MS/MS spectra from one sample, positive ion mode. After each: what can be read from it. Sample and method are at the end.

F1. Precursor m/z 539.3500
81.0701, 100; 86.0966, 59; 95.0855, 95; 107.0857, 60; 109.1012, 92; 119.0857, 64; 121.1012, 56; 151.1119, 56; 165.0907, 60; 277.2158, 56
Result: Fragments with one fitting formula: 119.0857 C9H11+, 109.1012 C8H13+, 107.0857 C8H11+, 95.0855 C7H11+, 86.0966 C5H12N+, 81.0701 C6H9+. Possible markers: 86.0966 (leucine or isoleucine immonium). RT = 291 s

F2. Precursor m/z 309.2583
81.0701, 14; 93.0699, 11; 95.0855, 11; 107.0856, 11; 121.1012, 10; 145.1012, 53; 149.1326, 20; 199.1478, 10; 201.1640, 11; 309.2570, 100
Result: Ion formula probably C23H33+. (p = 0.78). RT = 285 s.
Fragment ions: m/z 81.0701 C6H9+ | m/z 93.0699 C7H9+ | m/z 95.0855 C7H11+ | m/z 107.0856 C8H11+ | m/z 145.1012 C11H13+ loss of C12H20 | m/z 149.1326 C11H17+ loss of C12H16 | m/z 199.1478 C15H19+ loss of C8H14 | m/z 201.1640 C15H21+ loss of C8H12 | m/z 309.2570 precursor

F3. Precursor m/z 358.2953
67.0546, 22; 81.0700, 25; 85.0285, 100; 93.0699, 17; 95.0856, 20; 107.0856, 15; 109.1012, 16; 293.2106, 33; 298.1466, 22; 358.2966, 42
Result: The ion is C20H40NO4+. A better scan would help confirm this. (p = 0.92). RT = 289 s.
Fragment ions: m/z 67.0546 C5H7+ | m/z 81.0700 C6H9+ | m/z 85.0285 C4H5O2+ | m/z 93.0699 C7H9+ | m/z 95.0856 C7H11+ | m/z 107.0856 C8H11+ | m/z 109.1012 C8H13+ | m/z 358.2966 precursor

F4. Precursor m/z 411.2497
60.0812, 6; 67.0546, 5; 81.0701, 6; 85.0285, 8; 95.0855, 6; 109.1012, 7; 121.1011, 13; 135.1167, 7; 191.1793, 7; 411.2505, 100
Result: Ion C24H36NaO4+, likely [M+Na]+ of C24H36O4; structure open. Class: Steroids and steroid derivatives. Another ion of the same compound would help confirm this. (p = 0.82). RT = 288 s.
Fragment ions: m/z 67.0546 C5H7+ | m/z 81.0701 C6H9+ | m/z 85.0285 C4H5O2+ | m/z 95.0855 C7H11+ | m/z 109.1012 C8H13+ | m/z 135.1167 C10H15+ | m/z 191.1793 C14H23+ | m/z 411.2505 precursor

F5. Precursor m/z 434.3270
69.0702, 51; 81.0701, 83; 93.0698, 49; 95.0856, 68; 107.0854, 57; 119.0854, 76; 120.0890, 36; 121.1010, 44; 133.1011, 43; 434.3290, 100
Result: The ion is C26H44NO4+. A better scan would help confirm this. (p = 0.93). RT = 288 s.
Fragment ions: m/z 69.0702 C5H9+ | m/z 81.0701 C6H9+ | m/z 93.0698 C7H9+ | m/z 95.0856 C7H11+ | m/z 107.0854 C8H11+ | m/z 119.0854 C9H11+ | m/z 434.3290 precursor

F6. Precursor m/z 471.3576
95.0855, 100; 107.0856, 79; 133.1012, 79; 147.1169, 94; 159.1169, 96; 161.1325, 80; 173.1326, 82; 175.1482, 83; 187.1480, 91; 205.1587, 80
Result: Ranked ion formulas (unconfirmed): C29H47N2O3+ (100% of fragment height). If C29H47N2O3+: fragments: 205.1587 C14H21O+, 187.1480 C14H19+, 175.1482 C13H19+, 173.1326 C13H17+, 161.1325 C12H17+, 159.1169 C12H15+, 147.1169 C11H15+, 107.0856 C8H11+, 95.0855 C7H11+. RT = 287 s

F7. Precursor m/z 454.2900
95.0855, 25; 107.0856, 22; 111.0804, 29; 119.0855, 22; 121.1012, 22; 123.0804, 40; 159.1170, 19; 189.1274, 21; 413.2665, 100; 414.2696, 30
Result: Ranked ion formulas (unconfirmed): C23H40N3O6+ (100% of fragment height). Fragments with one fitting formula: 159.1170 C12H15+, 119.0855 C9H11+, 107.0856 C8H11+, 95.0855 C7H11+. RT = 286 s

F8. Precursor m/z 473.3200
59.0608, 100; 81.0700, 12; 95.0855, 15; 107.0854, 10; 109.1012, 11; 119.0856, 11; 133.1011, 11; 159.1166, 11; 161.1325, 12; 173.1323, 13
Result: Fragments with one fitting formula: 173.1323 C13H17+, 161.1325 C12H17+, 159.1166 C12H15+, 119.0856 C9H11+, 109.1012 C8H13+, 107.0854 C8H11+, 95.0855 C7H11+, 81.0700 C6H9+, 59.0608 C2H7N2+. RT = 289 s

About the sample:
Organism or sample type: Mus musculus
Instrument: Q Exactive
Study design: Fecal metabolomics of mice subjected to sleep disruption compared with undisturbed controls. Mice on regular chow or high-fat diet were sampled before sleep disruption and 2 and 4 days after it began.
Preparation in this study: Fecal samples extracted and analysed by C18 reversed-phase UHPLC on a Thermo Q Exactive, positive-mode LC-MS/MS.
Material: feces
Medium: regular chow diet
Method: C18 RP UHPLC, Q Exactive, positive mode
Strain: C57BL/6N
Treatment: sleep disruption
Time: before sleep disruption
Latitude and longitude as deposited: 42.06 N, 87.67 W
Project: ONR MouseStudy
